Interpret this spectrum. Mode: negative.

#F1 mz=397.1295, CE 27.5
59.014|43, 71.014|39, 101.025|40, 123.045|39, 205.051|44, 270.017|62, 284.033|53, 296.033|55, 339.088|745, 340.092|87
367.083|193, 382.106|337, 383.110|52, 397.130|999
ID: [M-H]- of C22H22O7; a weak lead is 6-Prenylherbacetin 3,8-dimethyl ether, COc1c(-c2ccc(O)cc2)oc2c(OC)c(O)c(CC=C(C)C)c(O)c2c1=O or something close to it. (p = 0.51).
Peaks:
  397.130 precursor
  382.106 C21H18O7-•
  367.083 C20H15O7-
  339.088 C19H15O6-
  205.051 C11H9O4-
  123.045 C7H7O2-
  101.025 C4H5O3-
  71.014 C3H3O2-
  59.014 C2H3O2-

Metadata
Species named by the depositors: Rhynchosia volubilis
Mass spectrometer: Q Exactive
Data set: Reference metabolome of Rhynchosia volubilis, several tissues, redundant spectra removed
